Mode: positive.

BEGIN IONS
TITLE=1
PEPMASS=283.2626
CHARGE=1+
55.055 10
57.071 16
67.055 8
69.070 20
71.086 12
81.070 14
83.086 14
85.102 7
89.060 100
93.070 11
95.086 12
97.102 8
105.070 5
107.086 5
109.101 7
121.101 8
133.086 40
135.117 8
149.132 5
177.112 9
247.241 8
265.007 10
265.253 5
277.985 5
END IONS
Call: A weak lead: FA 18:1, C18H34O2, [M+H]+. Elutes at 73 s.

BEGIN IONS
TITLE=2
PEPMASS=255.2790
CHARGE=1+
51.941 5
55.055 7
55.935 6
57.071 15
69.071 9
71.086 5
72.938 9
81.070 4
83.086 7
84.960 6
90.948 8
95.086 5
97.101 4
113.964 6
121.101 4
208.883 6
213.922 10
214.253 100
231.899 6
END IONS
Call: Tentative composition C16H35N2+. Elutes at 13 s.

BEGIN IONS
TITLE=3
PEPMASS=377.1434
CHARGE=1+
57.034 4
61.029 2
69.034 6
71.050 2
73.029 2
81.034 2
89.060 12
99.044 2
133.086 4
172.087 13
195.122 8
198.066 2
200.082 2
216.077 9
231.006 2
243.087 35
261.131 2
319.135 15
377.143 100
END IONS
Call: Low-mass fragments fit 172.087 C10H10N3+, 89.060 C4H9O2+, 81.034 C5H5O+, 69.034 C4H5O+, 57.034 C3H5O+. Often a marker: 89.060 (polyethylene glycol unit); isomers are possible. Elutes at 128 s.

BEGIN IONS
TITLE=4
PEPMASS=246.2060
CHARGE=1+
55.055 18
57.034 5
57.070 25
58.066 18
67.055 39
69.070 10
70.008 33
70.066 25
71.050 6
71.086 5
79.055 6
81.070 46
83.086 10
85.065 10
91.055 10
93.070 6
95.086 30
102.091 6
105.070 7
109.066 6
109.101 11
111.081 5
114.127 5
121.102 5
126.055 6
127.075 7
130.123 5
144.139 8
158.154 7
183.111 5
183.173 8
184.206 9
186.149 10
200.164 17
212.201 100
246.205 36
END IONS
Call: Losses from the precursor: C2H6O to 200.164. Ion formula C13H28NO3+; adduct and structure open. Elutes at 10 s.

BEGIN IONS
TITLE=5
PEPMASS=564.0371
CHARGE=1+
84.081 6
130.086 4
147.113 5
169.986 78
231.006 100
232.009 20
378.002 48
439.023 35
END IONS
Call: Low-mass fragments fit 147.113 C6H15N2O2+, 84.081 C5H10N+. Ranked ion formulas (unconfirmed): C13H20N5O16P2+ (97% of fragment height). Elutes at 100 s.

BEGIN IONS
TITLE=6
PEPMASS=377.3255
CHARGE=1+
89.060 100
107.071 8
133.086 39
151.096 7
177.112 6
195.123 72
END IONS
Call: [M+H]+ of C21H44O5; a weak lead is 2-[2-[2-(2-tridecoxyethoxy)ethoxy]ethoxy]ethanol, CCCCCCCCCCCCCOCCOCCOCCOCCO or something close to it. Elutes at 6 s.
Candidates for C21H44O5 [M+H]+, with the chance of each: 0.34 2-[2-[2-(2-tridecoxyethoxy)ethoxy]ethoxy]ethanol, CCCCCCCCCCCCCOCCOCCOCCOCCO; 0.66 none of these

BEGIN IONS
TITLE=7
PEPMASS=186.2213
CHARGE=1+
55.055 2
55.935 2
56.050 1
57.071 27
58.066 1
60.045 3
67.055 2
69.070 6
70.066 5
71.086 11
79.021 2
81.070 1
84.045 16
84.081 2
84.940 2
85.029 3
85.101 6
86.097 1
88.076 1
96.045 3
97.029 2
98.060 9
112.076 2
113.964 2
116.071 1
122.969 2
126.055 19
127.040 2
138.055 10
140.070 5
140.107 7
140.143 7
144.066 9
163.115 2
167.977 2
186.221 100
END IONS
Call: Ion formula C12H28N+; adduct and structure open. Elutes at 41 s.

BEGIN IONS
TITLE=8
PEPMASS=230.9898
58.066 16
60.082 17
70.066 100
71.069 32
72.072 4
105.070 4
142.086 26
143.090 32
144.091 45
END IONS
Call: Not annotated. Elutes at 24 s.

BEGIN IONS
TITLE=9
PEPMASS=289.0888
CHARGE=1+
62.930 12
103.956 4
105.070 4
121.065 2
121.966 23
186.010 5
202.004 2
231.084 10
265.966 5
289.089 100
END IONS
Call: Low-mass fragments fit 121.065 C8H9O+, 105.070 C8H9+. Elutes at 76 s.

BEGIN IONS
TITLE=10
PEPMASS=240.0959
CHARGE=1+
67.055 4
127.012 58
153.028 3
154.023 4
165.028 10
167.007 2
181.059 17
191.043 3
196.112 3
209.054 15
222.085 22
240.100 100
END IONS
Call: Losses from the precursor: H2O to 222.085, CH5N to 209.054. Tentative composition C13H17ClNO+. The selected precursor is its M+2 isotope peak. Elutes at 27 s.

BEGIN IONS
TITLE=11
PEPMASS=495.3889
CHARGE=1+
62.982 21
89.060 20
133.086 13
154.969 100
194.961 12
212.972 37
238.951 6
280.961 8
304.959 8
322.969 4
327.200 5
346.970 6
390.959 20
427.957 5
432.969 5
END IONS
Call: Ion formula C26H55O8+; adduct and structure open. A better scan would help confirm this. Much of the strong signal is not assigned to this ion. Elutes at 14 s.

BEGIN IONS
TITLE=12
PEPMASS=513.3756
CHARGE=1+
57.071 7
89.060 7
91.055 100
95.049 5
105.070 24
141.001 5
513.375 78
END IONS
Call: Tentative composition C33H53O2S+. Elutes at 11 s.
Candidates for C33H52O2S [M+H]+, with the chance of each: 0.19 CCCCCCCCCCCc1ccc(S(=O)(=O)c2ccc(CCCCCCCCCC)cc2)cc1 (in silico); 0.81 none of these

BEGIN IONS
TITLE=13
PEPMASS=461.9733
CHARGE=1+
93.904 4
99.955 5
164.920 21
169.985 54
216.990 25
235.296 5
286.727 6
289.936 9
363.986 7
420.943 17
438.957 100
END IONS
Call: Reads as inorganic or metal-containing ion. Elutes at 45 s.

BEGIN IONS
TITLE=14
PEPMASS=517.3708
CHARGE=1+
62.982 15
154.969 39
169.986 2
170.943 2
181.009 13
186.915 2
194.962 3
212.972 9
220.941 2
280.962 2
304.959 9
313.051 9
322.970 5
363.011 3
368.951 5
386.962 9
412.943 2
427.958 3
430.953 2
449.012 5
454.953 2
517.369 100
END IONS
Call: Ion formula C26H54NaO8+; adduct and structure open. Another ion of the same compound would help confirm this. Elutes at 19 s.

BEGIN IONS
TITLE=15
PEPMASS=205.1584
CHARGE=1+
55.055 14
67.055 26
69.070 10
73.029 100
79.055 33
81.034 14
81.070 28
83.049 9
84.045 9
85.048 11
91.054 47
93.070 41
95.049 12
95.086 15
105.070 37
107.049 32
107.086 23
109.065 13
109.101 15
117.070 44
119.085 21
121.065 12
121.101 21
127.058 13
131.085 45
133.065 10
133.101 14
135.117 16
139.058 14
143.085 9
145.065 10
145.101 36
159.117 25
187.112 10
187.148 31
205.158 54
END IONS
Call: Losses from the precursor: H2O to 187.148, C2H6O to 159.117. Ion formula C14H21O+; adduct and structure open. Elutes at 12 s.

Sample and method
Instrument: q-exactive plus
Study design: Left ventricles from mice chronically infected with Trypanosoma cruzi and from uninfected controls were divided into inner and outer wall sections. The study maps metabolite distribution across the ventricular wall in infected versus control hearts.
Run type: pooled QC
Dataset: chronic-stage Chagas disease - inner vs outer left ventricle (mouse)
